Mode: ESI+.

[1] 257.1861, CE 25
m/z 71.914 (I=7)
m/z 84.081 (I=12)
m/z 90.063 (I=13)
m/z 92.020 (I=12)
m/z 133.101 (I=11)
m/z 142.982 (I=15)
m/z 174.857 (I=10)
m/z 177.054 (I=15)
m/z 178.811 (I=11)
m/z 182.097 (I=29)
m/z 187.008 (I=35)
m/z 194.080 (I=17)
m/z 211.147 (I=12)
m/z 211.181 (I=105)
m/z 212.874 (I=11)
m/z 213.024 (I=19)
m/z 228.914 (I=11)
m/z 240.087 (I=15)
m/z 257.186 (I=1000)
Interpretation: Tentative composition C13H25N2O3+.

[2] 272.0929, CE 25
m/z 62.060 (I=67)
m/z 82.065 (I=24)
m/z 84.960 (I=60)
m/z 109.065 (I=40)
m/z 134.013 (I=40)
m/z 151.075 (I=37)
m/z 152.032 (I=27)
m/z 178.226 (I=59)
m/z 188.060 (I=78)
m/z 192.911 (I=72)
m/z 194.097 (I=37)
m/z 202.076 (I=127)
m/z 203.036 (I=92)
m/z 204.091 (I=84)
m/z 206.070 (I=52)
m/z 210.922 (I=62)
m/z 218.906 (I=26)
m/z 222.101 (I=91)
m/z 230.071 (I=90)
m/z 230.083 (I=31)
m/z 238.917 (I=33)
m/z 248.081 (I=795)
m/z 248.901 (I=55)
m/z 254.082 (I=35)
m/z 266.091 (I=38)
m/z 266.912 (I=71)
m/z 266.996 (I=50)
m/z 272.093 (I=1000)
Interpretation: Fragments with one fitting formula: 109.065 C7H9O+, 62.060 C2H8NO+.

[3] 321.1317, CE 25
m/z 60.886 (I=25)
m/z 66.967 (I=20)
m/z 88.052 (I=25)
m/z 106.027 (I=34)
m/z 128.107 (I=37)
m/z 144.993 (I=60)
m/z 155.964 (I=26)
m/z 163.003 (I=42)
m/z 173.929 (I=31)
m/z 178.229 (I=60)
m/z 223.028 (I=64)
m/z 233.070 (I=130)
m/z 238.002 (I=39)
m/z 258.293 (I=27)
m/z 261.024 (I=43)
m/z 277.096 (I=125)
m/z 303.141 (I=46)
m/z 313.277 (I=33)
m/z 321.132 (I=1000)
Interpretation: Tentative composition C12H26KO7+. This ion alone may not settle the call.

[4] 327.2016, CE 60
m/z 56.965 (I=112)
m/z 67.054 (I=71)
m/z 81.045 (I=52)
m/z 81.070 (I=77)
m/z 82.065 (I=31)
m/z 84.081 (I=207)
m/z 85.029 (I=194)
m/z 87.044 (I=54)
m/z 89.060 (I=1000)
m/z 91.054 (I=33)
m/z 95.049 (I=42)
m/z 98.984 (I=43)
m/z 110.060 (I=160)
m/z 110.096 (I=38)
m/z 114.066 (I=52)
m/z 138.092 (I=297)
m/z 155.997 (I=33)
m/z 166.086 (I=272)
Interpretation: Fragments with one fitting formula: 138.092 C8H12NO+, 114.066 C4H8N3O+, 110.060 C6H8NO+, 89.060 C4H9O2+, 87.044 C4H7O2+, 85.029 C4H5O2+, 84.081 C5H10N+, 81.070 C6H9+, 81.045 C4H5N2+, 67.054 C5H7+.

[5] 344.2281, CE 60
m/z 55.054 (I=175) <C4H7+>
m/z 56.057 (I=52)
m/z 56.965 (I=42)
m/z 70.065 (I=89)
m/z 71.990 (I=168)
m/z 72.993 (I=33)
m/z 73.986 (I=103)
m/z 84.044 (I=44)
m/z 85.029 (I=86) <C4H5O2+>
m/z 86.096 (I=41)
m/z 87.044 (I=57) <C4H7O2+>
m/z 89.060 (I=1000) <C4H9O2+>
m/z 114.037 (I=173)
m/z 115.041 (I=106)
m/z 116.033 (I=84)
m/z 117.036 (I=30)
m/z 194.974 (I=35)
Interpretation: Tentatively heptaethylene glycol, OCCOCCOCCOCCOCCOCCOCCO (C14H30O8, [M+NH4]+). Estimated probability 0.62.
Chance of each structure for C14H30O8 [M+NH4]+: heptaethylene glycol, OCCOCCOCCOCCOCCOCCOCCO: 0.62; something else: 0.38

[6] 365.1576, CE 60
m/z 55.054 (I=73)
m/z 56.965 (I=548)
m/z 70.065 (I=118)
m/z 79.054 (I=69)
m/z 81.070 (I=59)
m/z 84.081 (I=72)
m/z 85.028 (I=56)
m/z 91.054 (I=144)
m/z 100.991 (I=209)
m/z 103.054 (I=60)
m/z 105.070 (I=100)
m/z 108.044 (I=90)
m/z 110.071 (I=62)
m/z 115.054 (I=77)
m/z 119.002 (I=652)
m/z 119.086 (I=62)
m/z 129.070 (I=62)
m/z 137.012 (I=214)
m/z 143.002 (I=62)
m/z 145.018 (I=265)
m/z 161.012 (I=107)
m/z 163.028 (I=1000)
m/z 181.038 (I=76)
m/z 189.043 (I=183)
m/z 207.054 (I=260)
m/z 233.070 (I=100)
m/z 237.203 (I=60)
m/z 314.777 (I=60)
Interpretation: Fragments with one fitting formula: 129.070 C10H9+, 119.086 C9H11+, 115.054 C9H7+, 110.071 C5H8N3+, 108.044 C6H6NO+, 105.070 C8H9+, 103.054 C8H7+, 91.054 C7H7+, 85.028 C4H5O2+, 84.081 C5H10N+, 81.070 C6H9+, 79.054 C6H7+, 70.065 C4H8N+, 55.054 C4H7+.

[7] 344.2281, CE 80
m/z 56.965 (I=320)
m/z 63.044 (I=60) <C2H7O2+>
m/z 67.054 (I=61) <C5H7+>
m/z 69.070 (I=54) <C5H9+>
m/z 70.065 (I=371)
m/z 79.054 (I=81) <C6H7+>
m/z 81.070 (I=53) <C6H9+>
m/z 85.029 (I=229) <C4H5O2+>
m/z 86.096 (I=128)
m/z 87.044 (I=76) <C4H7O2+>
m/z 88.039 (I=49)
m/z 89.060 (I=1000) <C4H9O2+>
m/z 90.948 (I=74)
m/z 91.054 (I=121) <C7H7+>
m/z 93.070 (I=54) <C7H9+>
m/z 95.049 (I=88) <C6H7O+>
m/z 105.070 (I=46) <C8H9+>
m/z 114.066 (I=83)
m/z 138.984 (I=61)
m/z 194.974 (I=60)
m/z 323.818 (I=54)
Interpretation: Tentative composition C14H34NO8+. Estimated probability 0.90.

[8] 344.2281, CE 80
m/z 56.965 (I=180)
m/z 70.065 (I=125)
m/z 71.990 (I=163)
m/z 73.986 (I=65)
m/z 79.054 (I=39)
m/z 85.028 (I=69) <C4H5O2+>
m/z 87.044 (I=84) <C4H7O2+>
m/z 89.060 (I=1000) <C4H9O2+>
m/z 90.948 (I=48)
m/z 91.054 (I=55) <C7H7+>
m/z 95.049 (I=46) <C6H7O+>
m/z 100.076 (I=62)
m/z 116.070 (I=32)
m/z 116.966 (I=46)
m/z 130.933 (I=31)
Interpretation: Tentatively heptaethylene glycol, OCCOCCOCCOCCOCCOCCOCCO (C14H30O8, [M+NH4]+). Estimated probability 0.62.
Chance of each structure for C14H30O8 [M+NH4]+: heptaethylene glycol, OCCOCCOCCOCCOCCOCCOCCO: 0.62; something else: 0.38

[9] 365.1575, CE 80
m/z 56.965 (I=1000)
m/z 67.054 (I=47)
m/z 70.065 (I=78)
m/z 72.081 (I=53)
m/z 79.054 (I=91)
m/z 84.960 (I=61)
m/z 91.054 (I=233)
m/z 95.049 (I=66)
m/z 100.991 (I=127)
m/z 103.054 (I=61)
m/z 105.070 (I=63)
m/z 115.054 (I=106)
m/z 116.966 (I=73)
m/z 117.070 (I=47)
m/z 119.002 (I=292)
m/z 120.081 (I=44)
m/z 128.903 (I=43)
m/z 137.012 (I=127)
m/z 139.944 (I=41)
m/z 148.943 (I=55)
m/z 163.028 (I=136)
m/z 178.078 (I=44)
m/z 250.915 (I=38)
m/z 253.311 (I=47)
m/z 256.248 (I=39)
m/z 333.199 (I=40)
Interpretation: The ion is C14H30KO8+. This ion alone may not settle the call. Some main peaks are unassigned, so the spectrum may be mixed.

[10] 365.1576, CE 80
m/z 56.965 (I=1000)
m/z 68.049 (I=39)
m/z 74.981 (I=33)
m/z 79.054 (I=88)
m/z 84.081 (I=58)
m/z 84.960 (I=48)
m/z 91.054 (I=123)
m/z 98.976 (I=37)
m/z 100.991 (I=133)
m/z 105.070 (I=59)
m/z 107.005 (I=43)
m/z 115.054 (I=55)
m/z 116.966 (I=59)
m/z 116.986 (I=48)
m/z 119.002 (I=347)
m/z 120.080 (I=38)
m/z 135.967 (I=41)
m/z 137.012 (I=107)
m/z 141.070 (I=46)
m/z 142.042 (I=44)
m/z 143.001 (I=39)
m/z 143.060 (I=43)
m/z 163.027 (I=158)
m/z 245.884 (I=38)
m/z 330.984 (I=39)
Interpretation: The ion is C14H30KO8+. This ion alone may not settle the call. Some main peaks are unassigned, so the spectrum may be mixed.

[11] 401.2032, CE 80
m/z 55.054 (I=36)
m/z 56.965 (I=262)
m/z 67.995 (I=38)
m/z 70.029 (I=50) <C3H4NO+>
m/z 70.065 (I=1000) <C4H8N+>
m/z 74.024 (I=78) <C2H4NO2+>
m/z 84.960 (I=45)
m/z 85.029 (I=40)
m/z 86.063 (I=36)
m/z 86.097 (I=367) <C5H12N+>
m/z 91.054 (I=96) <C7H7+>
m/z 100.039 (I=36)
m/z 103.054 (I=78) <C8H7+>
m/z 105.070 (I=34)
m/z 115.054 (I=43) <C9H7+>
m/z 116.070 (I=103) <C5H10NO2+>
m/z 116.966 (I=61)
m/z 125.071 (I=85) <C6H9N2O+>
m/z 146.997 (I=48)
m/z 147.194 (I=32)
m/z 176.219 (I=38)
m/z 178.225 (I=117)
m/z 200.761 (I=35)
m/z 212.124 (I=35)
m/z 249.977 (I=40)
m/z 344.366 (I=33)
Interpretation: Ion C17H29N4O7+, likely [M+H]+ of C17H28N4O7; structure open. This scan alone may not settle the call. Estimated probability 0.89.

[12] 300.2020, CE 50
m/z 55.018 (I=86) <C3H3O+>
m/z 55.054 (I=47) <C4H7+>
m/z 56.965 (I=203)
m/z 69.070 (I=73) <C5H9+>
m/z 79.054 (I=108) <C6H7+>
m/z 81.034 (I=48) <C5H5O+>
m/z 81.070 (I=46) <C6H9+>
m/z 84.960 (I=49)
m/z 85.029 (I=205) <C4H5O2+>
m/z 87.044 (I=47) <C4H7O2+>
m/z 89.060 (I=1000) <C4H9O2+>
m/z 91.054 (I=59) <C7H7+>
m/z 93.070 (I=49) <C7H9+>
m/z 95.049 (I=44) <C6H7O+>
m/z 105.070 (I=106) <C8H9+>
m/z 107.049 (I=50) <C7H7O+>
m/z 114.037 (I=73)
m/z 133.086 (I=54) <C6H13O3+>
m/z 142.018 (I=211)
m/z 160.028 (I=201)
m/z 171.080 (I=91)
m/z 176.897 (I=46)
m/z 178.229 (I=58)
m/z 181.065 (I=55)
m/z 183.080 (I=55)
m/z 199.076 (I=639)
m/z 213.091 (I=90)
m/z 241.086 (I=94)
Interpretation: Tentatively Hexaethylene glycol, OCCOCCOCCOCCOCCOCCO (C12H26O7, [M+NH4]+). This scan alone may not settle the call. Estimated probability 0.52.
Chance of each structure for C12H26O7 [M+NH4]+: Hexaethylene glycol, OCCOCCOCCOCCOCCOCCO: 0.52; something else: 0.48

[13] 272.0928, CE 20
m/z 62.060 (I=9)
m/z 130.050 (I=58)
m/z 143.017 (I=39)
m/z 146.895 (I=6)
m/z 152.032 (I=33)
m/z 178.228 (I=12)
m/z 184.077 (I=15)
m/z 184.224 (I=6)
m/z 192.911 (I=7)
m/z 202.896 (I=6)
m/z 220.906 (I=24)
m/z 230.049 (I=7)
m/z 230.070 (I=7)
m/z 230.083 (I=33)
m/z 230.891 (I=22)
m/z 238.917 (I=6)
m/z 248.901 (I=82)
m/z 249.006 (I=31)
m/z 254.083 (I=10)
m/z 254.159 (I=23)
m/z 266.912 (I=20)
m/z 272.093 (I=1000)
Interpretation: Mass differences fit H2O to 254.083, C2H2O to 230.083. Fragments with one fitting formula: 62.060 C2H8NO+.

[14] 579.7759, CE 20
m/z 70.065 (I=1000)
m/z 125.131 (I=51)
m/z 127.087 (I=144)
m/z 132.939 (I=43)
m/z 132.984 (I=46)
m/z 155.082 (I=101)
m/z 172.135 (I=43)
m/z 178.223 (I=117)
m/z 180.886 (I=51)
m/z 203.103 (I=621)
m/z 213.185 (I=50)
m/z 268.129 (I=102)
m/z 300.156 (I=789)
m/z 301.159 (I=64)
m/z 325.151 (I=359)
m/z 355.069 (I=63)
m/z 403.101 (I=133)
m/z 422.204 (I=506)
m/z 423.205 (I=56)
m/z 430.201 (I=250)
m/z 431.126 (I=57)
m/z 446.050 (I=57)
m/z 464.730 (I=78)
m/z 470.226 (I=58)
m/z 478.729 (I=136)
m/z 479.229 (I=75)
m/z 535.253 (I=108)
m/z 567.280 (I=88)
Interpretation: Fragments with one fitting formula: 155.082 C7H11N2O2+, 127.087 C6H11N2O+, 70.065 C4H8N+.

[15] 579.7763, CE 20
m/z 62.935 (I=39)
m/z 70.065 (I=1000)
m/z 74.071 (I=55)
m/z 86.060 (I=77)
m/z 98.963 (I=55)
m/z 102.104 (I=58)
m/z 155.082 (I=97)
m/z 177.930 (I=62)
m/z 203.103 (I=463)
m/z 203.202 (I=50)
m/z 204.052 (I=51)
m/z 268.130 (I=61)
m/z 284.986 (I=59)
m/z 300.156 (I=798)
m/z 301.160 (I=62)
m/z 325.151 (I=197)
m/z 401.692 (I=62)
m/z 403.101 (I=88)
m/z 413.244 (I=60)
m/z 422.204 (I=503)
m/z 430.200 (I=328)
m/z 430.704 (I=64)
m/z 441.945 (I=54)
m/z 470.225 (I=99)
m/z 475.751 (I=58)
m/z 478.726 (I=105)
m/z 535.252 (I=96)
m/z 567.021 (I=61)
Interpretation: Fragments with one fitting formula: 155.082 C7H11N2O2+, 86.060 C4H8NO+, 74.071 C2H8N3+, 70.065 C4H8N+.

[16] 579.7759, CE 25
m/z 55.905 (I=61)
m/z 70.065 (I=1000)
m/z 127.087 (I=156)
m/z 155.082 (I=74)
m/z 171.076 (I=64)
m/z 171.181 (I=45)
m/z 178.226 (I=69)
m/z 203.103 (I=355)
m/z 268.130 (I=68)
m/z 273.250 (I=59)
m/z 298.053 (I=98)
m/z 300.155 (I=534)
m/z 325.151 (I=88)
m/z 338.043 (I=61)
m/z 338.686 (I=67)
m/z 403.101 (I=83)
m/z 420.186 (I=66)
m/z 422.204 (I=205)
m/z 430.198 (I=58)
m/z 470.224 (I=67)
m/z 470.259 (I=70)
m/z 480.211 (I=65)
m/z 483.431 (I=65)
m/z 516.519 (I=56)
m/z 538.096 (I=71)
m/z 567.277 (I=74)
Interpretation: Fragments with one fitting formula: 171.076 C7H11N2O3+, 155.082 C7H11N2O2+, 127.087 C6H11N2O+, 70.065 C4H8N+.

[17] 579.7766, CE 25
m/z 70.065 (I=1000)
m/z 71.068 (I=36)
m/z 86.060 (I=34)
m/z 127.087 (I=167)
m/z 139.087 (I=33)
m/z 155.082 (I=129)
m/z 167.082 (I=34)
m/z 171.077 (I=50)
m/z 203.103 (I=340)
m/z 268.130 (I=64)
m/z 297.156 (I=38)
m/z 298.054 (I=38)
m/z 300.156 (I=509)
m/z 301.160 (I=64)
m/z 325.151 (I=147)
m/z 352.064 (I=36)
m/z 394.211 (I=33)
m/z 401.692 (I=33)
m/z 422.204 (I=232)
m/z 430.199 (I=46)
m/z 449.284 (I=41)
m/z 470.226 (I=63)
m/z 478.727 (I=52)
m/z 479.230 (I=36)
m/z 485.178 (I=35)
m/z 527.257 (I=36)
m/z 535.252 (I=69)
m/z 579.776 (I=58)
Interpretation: Fragments with one fitting formula: 171.077 C7H11N2O3+, 155.082 C7H11N2O2+, 127.087 C6H11N2O+, 70.065 C4H8N+.

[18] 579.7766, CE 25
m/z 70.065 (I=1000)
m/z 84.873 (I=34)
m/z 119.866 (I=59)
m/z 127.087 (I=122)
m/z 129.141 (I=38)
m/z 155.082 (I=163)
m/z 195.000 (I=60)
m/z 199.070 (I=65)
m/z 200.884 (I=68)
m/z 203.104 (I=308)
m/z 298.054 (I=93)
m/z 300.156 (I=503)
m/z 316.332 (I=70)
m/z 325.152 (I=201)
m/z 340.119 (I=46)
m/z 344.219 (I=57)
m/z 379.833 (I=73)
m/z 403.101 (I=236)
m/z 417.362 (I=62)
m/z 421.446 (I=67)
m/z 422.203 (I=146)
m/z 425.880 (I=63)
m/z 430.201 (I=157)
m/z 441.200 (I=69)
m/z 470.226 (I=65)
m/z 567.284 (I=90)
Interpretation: Fragments with one fitting formula: 155.082 C7H11N2O2+, 127.087 C6H11N2O+, 70.065 C4H8N+.

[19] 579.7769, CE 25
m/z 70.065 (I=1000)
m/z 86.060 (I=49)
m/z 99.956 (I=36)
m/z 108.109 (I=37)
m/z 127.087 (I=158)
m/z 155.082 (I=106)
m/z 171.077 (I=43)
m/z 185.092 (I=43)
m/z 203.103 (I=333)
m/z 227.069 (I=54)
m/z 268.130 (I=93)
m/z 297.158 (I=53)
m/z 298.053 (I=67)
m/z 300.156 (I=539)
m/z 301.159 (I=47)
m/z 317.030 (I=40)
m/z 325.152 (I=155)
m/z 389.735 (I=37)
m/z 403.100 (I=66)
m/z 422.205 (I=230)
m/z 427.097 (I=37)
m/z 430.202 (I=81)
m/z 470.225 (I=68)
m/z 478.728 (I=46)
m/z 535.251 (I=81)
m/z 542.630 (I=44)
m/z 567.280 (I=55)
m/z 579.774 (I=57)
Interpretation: Fragments with one fitting formula: 155.082 C7H11N2O2+, 127.087 C6H11N2O+, 70.065 C4H8N+.

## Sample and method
Organism listed for the study: Homo sapiens
Data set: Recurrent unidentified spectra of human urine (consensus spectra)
